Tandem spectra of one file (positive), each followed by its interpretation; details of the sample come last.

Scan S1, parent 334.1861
94.8664 5; 97.0645 12 C6H9O+; 99.0438 15 C5H7O2+; 104.8870 6; 104.9918 41; 113.0592 8 C6H9O2+; 115.0750 7 C6H11O2+; 125.8545 7; 131.0704 10 C6H11O3+; 169.0859 11 C9H13O3+; 193.7888 6; 203.2196 7; 215.1281 100 C11H19O4+; 241.2715 9; 274.9336 7; 316.1887 21; 316.2195 11; 316.2583 6
Assignment: Ion formula probably C15H28NO7+. The call may need more than this one scan. Estimated probability 0.81. Retention time: 1982 s.

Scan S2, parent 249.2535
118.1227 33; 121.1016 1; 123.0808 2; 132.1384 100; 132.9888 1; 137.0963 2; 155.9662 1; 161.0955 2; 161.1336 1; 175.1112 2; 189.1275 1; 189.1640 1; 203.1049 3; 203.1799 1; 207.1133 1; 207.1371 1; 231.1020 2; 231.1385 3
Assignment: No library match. No formula scored well. Small ions: 132.1384 C7H18NO+, 118.1227 C6H16NO+. Retention time: 1987 s.

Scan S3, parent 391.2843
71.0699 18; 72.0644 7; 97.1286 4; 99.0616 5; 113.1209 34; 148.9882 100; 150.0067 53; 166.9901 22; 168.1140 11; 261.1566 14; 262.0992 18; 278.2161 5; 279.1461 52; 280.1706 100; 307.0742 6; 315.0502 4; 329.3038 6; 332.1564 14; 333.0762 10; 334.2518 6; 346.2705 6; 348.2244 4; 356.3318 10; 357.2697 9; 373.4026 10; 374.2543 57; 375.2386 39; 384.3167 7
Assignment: Composition C24H39O4+; not identified further. This scan alone may not settle the call. Much of the strong signal is not assigned to this ion. Retention time: 1989 s.

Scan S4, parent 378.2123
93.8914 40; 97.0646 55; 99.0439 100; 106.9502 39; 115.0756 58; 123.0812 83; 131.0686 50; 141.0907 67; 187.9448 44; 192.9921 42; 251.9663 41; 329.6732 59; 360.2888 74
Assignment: Ion formula probably C17H32NO8+. The call may need more than this one scan. Retention time: 1989 s.

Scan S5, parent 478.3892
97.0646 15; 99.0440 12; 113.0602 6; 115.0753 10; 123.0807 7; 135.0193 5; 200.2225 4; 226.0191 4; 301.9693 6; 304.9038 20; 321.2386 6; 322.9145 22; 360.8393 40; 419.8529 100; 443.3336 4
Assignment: Ion formula probably C29H52NO4+. This scan alone may not settle the call. Retention time: 1990 s.

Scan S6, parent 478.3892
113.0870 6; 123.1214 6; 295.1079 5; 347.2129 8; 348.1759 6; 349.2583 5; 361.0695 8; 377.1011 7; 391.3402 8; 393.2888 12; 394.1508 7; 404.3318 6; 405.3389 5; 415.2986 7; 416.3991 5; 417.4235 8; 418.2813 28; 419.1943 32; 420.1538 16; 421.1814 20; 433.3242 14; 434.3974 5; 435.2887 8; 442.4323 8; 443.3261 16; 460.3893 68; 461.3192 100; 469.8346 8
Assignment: Ion formula probably C29H52NO4+. This scan alone may not settle the call. Retention time: 1991 s.

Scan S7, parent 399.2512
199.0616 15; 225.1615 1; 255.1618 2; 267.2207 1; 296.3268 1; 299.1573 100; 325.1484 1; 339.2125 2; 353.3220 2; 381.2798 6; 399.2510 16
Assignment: Composition C18H40O7P+; not identified further. This scan alone may not settle the call. Much of the strong signal is not assigned to this ion. Retention time: 1993 s.

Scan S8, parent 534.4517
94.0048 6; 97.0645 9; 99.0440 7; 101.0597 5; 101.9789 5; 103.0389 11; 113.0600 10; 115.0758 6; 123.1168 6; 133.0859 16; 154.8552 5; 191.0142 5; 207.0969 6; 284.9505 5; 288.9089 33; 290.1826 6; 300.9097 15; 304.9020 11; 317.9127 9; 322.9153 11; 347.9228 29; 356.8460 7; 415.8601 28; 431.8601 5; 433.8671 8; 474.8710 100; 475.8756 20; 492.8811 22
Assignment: Ion formula probably C33H60NO4+. This scan alone may not settle the call. Much of the strong signal is not assigned to this ion. Retention time: 1994 s.

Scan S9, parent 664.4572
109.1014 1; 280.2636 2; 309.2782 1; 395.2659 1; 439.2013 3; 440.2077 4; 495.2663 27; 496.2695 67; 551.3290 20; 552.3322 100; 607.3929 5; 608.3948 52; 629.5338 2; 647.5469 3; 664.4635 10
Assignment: Ion formula probably C42H64O4P+. What was isolated is the M+1 isotope of that ion. Retention time: 1995 s.

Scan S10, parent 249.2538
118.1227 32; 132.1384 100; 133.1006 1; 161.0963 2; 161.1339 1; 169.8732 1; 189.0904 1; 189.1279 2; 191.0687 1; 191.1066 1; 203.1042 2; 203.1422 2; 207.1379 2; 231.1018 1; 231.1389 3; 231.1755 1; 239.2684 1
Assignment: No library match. No formula scored well. Small ions: 132.1384 C7H18NO+, 118.1227 C6H16NO+. Retention time: 2000 s.

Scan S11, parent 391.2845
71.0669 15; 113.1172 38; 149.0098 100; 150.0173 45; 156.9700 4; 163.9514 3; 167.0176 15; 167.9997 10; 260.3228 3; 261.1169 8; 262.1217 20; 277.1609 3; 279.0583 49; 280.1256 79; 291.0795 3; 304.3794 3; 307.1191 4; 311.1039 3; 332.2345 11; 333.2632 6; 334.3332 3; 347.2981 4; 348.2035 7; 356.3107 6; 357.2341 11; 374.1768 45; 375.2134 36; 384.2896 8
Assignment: Composition C24H39O4+; not identified further. This scan alone may not settle the call. Much of the strong signal is not assigned to this ion. Retention time: 2002 s.

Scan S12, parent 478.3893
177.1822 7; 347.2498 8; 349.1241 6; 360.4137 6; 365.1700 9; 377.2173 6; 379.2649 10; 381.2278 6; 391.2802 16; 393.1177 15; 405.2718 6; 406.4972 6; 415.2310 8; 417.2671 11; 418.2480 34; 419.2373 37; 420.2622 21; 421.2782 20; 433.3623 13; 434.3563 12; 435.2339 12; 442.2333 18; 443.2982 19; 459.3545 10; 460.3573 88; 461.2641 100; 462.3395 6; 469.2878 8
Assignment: Ion formula probably C29H52NO4+. Retention time: 2002 s.

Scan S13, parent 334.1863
97.0646 13 C6H9O+; 99.0437 16 C5H7O2+; 101.0598 10 C5H9O2+; 102.9467 8; 104.9924 56; 115.0758 9 C6H11O2+; 123.0804 9 C8H11O+; 135.1316 7; 169.0841 7; 191.0263 8; 215.1279 100 C11H19O4+; 241.2717 9; 274.1787 11; 274.9416 13; 284.8429 8; 311.8684 7; 316.1909 22; 316.2253 16
Assignment: Ion formula probably C15H28NO7+. The call may need more than this one scan. Estimated probability 0.63. Retention time: 2008 s.

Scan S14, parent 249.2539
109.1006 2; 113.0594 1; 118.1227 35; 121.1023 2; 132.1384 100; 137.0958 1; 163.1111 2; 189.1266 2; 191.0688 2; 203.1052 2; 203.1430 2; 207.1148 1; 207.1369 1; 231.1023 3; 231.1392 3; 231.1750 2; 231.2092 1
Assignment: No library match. No formula scored well. Small ions: 132.1384 C7H18NO+, 118.1227 C6H16NO+. Retention time: 2013 s.

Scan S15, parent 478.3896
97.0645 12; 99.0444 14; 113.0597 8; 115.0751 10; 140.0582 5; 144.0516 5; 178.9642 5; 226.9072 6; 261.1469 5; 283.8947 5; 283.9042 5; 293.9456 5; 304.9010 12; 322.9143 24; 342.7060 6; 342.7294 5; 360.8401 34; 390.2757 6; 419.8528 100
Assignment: Ion formula probably C29H52NO4+. This scan alone may not settle the call. Retention time: 2014 s.

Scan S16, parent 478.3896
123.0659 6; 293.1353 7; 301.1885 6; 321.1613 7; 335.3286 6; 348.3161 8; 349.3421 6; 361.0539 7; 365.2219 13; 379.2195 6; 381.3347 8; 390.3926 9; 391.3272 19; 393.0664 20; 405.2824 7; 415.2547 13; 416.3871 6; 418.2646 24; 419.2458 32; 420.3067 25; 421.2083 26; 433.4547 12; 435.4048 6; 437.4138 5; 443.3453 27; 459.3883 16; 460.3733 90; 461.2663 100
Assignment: Ion formula probably C29H52NO4+. Retention time: 2015 s.

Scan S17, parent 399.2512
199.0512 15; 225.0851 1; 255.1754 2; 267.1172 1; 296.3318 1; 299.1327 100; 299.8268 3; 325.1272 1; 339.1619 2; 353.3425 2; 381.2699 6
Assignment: Composition C18H40O7P+; not identified further. This scan alone may not settle the call. Much of the strong signal is not assigned to this ion. Retention time: 2019 s.

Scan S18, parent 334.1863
97.0646 15 C6H9O+; 99.0439 19 C5H7O2+; 104.0653 8; 104.9921 37; 112.9221 7; 130.0476 8; 147.1875 8; 149.0582 9; 149.8528 8; 169.0876 10; 174.8257 11; 207.9635 8; 215.1280 100 C11H19O4+; 247.2105 9; 274.1789 9; 288.8595 11; 316.1902 20; 316.2282 15
Assignment: Ion formula probably C15H28NO7+. The call may need more than this one scan. Estimated probability 0.68. Retention time: 2019 s.

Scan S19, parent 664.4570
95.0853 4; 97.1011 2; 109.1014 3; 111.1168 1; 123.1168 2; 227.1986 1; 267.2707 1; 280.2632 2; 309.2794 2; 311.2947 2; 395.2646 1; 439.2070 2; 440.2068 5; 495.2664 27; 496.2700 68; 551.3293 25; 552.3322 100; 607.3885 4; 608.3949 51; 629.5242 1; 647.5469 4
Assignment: Ion formula probably C42H64O4P+. What was isolated is the M+1 isotope of that ion. Retention time: 2021 s.

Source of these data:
Mass spectrometer: LTQ Velos ETD
Study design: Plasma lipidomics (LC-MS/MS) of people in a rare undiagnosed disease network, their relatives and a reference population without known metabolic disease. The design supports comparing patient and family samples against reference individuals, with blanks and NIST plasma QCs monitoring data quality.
Method: LC-MS/MS lipidomics positive mode
Run type: pooled QC
Study: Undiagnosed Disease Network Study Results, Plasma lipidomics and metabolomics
